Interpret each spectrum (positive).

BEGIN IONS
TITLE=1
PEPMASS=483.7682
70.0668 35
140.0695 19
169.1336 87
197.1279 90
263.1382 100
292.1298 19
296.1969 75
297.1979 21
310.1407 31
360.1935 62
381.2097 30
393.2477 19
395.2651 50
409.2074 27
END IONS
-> Fragments with one fitting formula: 169.1336 C9H17N2O+. Formula: undetermined. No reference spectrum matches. RT 4.7 min.

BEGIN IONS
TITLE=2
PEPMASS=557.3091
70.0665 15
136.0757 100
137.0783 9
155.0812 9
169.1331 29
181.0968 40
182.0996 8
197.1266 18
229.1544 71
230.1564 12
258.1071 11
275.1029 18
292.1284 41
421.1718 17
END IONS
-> Fragments with one fitting formula: 155.0812 C7H11N2O2+, 136.0757 C8H10NO+. Often a marker: 136.0757 (tyrosine immonium); isomers are possible. Formula: undetermined. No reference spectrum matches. RT 4.6 min.

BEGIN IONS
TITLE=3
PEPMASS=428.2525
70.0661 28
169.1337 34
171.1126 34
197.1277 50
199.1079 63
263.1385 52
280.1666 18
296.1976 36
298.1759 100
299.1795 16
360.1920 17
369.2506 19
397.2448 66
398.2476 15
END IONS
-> Fragments with one fitting formula: 171.1126 C8H15N2O2+, 169.1337 C9H17N2O+. Formula: undetermined. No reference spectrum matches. RT 4.4 min.

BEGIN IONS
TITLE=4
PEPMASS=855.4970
197.1283 5 C10H17N2O2+
263.1388 14 C14H19N2O3+
296.1966 6 C15H26N3O3+
298.1762 18 C14H24N3O4+
360.1919 100
361.1952 23
369.2500 6
397.2448 36
398.2484 9
459.2600 6
468.3185 7
496.3131 40
497.3164 12
855.4970 23 C43H67N8O10+ precursor
END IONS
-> [M+H]+ of C43H66N8O10; a weak lead is CC(C)C(NC(=O)C(NC(=O)C1CCCN1C(=O)C(N)C(C)O)C(C)C)C(=O)NC(C(=O)N1CCCC1C(=O)N1CCCC1C(=O)NC(Cc1ccccc1)C(=O)O)C(C)C or something close to it. Likely class: Polypeptides. (p = 0.60). RT 4.4 min.
Candidates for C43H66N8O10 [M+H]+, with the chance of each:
- CC(C)C(NC(=O)C(NC(=O)C1CCCN1C(=O)C(N)C(C)O)C(C)C)C(=O)NC(C(=O)N1CCCC1C(=O)N1CCCC1C(=O)NC(Cc1ccccc1)C(=O)O)C(C)C (60%)
- something else (40%)

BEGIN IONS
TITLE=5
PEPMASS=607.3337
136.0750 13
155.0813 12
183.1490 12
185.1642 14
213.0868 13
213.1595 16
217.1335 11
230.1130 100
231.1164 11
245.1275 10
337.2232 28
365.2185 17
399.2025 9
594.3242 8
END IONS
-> Fragments with one fitting formula: 155.0813 C7H11N2O2+. Candidate ion formulas, none certain: C30H47N4O9+, score 0.10. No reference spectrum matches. RT 4.5 min.

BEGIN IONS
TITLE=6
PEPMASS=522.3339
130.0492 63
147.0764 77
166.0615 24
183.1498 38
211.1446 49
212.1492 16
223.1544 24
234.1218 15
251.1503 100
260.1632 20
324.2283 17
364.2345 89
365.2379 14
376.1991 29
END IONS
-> Fragments with one fitting formula: 147.0764 C5H11N2O3+. Formula: undetermined. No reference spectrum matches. RT 4.7 min.

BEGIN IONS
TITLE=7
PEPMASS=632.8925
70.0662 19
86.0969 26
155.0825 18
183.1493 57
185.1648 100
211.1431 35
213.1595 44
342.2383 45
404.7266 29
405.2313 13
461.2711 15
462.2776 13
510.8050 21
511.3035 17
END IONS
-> Fragments with one fitting formula: 86.0969 C5H12N+. Often a marker: 86.0969 (leucine or isoleucine immonium); isomers are possible. Formula: undetermined. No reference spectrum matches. RT 4.7 min.

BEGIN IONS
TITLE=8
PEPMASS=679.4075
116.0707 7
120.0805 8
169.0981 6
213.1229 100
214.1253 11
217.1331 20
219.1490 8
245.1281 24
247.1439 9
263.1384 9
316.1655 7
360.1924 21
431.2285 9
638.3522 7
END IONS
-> Fragments with one fitting formula: 120.0805 C8H10N+, 116.0707 C5H10NO2+. Formula: undetermined. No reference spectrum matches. RT 4.3 min.

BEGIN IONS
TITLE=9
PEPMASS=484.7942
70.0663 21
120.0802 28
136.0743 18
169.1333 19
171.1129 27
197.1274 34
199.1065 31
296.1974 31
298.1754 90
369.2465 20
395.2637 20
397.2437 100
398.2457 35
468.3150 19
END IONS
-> Fragments with one fitting formula: 171.1129 C8H15N2O2+, 169.1333 C9H17N2O+, 120.0802 C8H10N+. Often a marker: 120.0802 (phenylalanine immonium); isomers are possible. Formula: undetermined. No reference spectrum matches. RT 4.9 min.

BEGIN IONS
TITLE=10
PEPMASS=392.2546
86.0977 9
120.0802 100 C8H10N+
121.0831 8
186.0913 5 C12H12NO+
231.1143 11
233.1637 11
END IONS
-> [M+H]+ of C21H33N3O4; a weak lead is Phe-Leu-Ile, CCC(C)C(NC(=O)C(CC(C)C)NC(=O)C(N)Cc1ccccc1)C(=O)O or something close to it. Likely class: Polypeptides. (p = 0.52). RT 4.3 min.

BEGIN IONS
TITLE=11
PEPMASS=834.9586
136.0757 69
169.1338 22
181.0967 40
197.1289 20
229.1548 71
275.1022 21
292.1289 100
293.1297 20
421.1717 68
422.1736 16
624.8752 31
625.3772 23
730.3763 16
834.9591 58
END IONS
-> Fragments with one fitting formula: 169.1338 C9H17N2O+, 136.0757 C8H10NO+. Often a marker: 136.0757 (tyrosine immonium); isomers are possible. Formula: undetermined. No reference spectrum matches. RT 4.6 min.

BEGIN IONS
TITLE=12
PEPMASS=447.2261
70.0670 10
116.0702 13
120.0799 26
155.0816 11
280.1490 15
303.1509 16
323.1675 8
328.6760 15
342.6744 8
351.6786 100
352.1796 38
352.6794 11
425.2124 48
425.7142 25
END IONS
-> Fragments with one fitting formula: 155.0816 C7H11N2O2+, 116.0702 C5H10NO2+. Formula: undetermined. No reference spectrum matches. RT 4.4 min.

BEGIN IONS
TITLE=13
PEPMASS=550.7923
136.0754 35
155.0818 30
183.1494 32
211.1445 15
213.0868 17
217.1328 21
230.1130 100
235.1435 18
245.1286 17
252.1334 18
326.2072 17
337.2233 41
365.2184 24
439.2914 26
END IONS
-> Fragments with one fitting formula: 155.0818 C7H11N2O2+, 136.0754 C8H10NO+. Often a marker: 136.0754 (tyrosine immonium); isomers are possible. Formula: undetermined. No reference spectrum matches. RT 4.3 min.

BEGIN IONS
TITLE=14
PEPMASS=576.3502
70.0661 16 C4H8N+
72.0823 7
86.0963 15 C5H12N+
155.0814 16 C7H11N2O2+
169.0975 7 C8H13N2O2+
185.1649 60 C10H21N2O+
213.1593 21 C11H21N2O2+
229.1545 100 C11H21N2O3+
230.1563 13
263.1388 26 C14H19N2O3+
270.1813 7 C13H24N3O3+
393.2245 8 C18H29N6O4+
410.2527 9 C22H36NO6+
531.2402 7
END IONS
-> Ion formula probably C28H46N7O6+. This spectrum alone may not be enough to confirm it. (p = 0.78). RT 4.4 min.

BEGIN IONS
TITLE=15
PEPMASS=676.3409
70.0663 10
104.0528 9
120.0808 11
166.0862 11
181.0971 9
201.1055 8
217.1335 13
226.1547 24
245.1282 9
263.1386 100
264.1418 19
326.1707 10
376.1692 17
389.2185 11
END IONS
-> Fragments with one fitting formula: 120.0808 C8H10N+. Formula: undetermined. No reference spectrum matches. RT 4.4 min.

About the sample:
Source given for the study: food metagenome
Acquired on: maXis
Study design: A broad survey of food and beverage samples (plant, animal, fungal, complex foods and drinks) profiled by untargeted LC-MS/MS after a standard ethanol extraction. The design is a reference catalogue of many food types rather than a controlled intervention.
Run details: method: C18 reverse phase UHPLC, ESI positive, Bruker maXis impact HD; extract: ethanol-water (19:1); setting: solid material, frozen; material: Cheese_cow_hard
Project: GFOP - Food - Beverage - Data set 1
